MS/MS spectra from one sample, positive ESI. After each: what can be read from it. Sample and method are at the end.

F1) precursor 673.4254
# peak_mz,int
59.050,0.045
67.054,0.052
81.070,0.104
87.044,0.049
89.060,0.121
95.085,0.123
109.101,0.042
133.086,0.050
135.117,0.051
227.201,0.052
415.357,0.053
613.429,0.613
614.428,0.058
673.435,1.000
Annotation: By mass alone: 135.117 C10H15+, 109.101 C8H13+, 95.085 C7H11+, 89.060 C4H9O2+, 87.044 C4H7O2+, 81.070 C6H9+, 67.054 C5H7+, 59.050 C3H7O+. Ranked ion formulas (unconfirmed): C34H61N2O11+, score 0.17. Retention 8.7 min.

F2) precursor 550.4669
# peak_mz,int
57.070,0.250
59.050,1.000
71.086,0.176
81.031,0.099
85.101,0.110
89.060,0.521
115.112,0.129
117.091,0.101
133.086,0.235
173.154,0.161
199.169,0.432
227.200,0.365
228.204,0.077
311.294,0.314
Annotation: [M+NH4]+ of C30H60O7; a weak lead is CCCCCCCCCCCCCCCCCC(=O)OCCOCCOCCOCCOCCOCC or something close to it. This scan alone may not settle the call. Retention 8.7 min.
Annotated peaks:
  57.070 C4H9+
  59.050 C3H7O+
  71.086 C5H11+
  85.101 C6H13+
  115.112 C7H15O+
  117.091 C6H13O2+
  173.154 C10H21O2+
  199.169 C12H23O2+
  227.200 C14H27O2+
Possible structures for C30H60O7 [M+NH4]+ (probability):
  CCCCCCCCCCCCCCCCCC(=O)OCCOCCOCCOCCOCCOCC: 0.59
  other: 0.41

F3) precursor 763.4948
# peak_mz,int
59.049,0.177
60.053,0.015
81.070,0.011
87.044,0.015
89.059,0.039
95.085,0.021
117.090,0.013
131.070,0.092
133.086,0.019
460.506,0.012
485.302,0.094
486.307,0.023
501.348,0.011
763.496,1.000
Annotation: By mass alone: 131.070 C6H11O3+, 95.085 C7H11+, 89.059 C4H9O2+, 87.044 C4H7O2+, 81.070 C6H9+, 59.049 C3H7O+. Retention 8.5 min.

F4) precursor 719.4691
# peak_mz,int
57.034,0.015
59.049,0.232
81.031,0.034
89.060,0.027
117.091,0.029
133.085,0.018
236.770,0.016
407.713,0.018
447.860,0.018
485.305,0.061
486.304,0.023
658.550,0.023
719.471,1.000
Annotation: Ion formula probably C36H72KO11+. This ion alone may not settle the call. Retention 8.6 min.
Annotated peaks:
  57.034 C3H5O+
  59.049 C3H7O+
  89.060 C4H9O2+
  117.091 C6H13O2+
  719.471 C36H72KO11+ precursor

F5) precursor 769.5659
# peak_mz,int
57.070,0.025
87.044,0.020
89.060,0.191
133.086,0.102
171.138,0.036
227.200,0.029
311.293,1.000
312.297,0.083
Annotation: [M+H]+ of C40H80O13; a weak lead is CCCCCCCCCCCCCCCCCC(=O)OCCOCCOCCOCCOCCOCCOCCOCCOCCOCCOCCO or something close to it. Retention 8.5 min.
Annotated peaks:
  89.060 C4H9O2+
  311.293 C20H39O2+
Possible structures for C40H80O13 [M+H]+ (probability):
  CCCCCCCCCCCCCCCCCC(=O)OCCOCCOCCOCCOCCOCCOCCOCCOCCOCCOCCO: 0.67
  other: 0.33

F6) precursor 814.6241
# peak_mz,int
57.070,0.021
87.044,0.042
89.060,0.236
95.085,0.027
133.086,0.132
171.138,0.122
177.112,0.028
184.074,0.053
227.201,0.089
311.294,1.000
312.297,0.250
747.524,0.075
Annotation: C42H88NO13+; most likely C42H84O13 as [M+NH4]+. No structure assigned. This scan alone may not settle the call. Retention 8.5 min.
Annotated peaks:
  87.044 C4H7O2+
  89.060 C4H9O2+
  171.138 C10H19O2+
  227.201 C14H27O2+
  311.294 C20H39O2+
Possible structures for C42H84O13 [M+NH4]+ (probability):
  CCCCCCCCC=CCCCCCCCCOCCOCCOCCOCCOCCOCCOCCOCCOCCOCCOCCOCCO (in silico): 0.10
  other: 0.90

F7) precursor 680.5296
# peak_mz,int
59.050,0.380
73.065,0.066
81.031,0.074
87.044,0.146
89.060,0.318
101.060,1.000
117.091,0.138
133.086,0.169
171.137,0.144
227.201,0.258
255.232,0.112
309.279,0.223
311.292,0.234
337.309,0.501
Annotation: C36H74NO10+; most likely C36H70O10 as [M+NH4]+. No structure assigned. This scan alone may not settle the call. Retention 8.7 min.
Annotated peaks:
  59.050 C3H7O+
  73.065 C4H9O+
  87.044 C4H7O2+
  101.060 C5H9O2+
  117.091 C6H13O2+
  171.137 C10H19O2+
  227.201 C14H27O2+
  255.232 C16H31O2+
  309.279 C20H37O2+
  337.309 C22H41O2+
Possible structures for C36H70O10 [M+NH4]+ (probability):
  CCCCCCCCC=CCCCCCCCCCC(=O)OCCOCCOCCOCCOCCOCCOCCOCCO (in silico): 0.12
  CC(=CC(=O)OCCOCCOCCOCCOCCOCCOCCOCCO)CCCC(C)CCCC(C)CCCC(C)C (in silico): 0.03
  other: 0.85

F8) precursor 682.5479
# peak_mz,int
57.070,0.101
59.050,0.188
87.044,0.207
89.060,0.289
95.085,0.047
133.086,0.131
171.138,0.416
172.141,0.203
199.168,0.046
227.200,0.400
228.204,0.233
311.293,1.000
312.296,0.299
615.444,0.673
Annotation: By mass alone: 171.138 C10H19O2+, 89.060 C4H9O2+, 87.044 C4H7O2+, 59.050 C3H7O+, 57.070 C4H9+. Retention 8.6 min.

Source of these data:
Source: Homo sapiens
Acquired on: Q Exactive
Study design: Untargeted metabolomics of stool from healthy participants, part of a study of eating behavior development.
Extract: ethanol-water (9:1)
Method: C18 RP-UHPLC, Q Exactive, positive mode
Material: stool
Clinical group: healthy
Dataset: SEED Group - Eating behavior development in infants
Keywords: Metabolomics
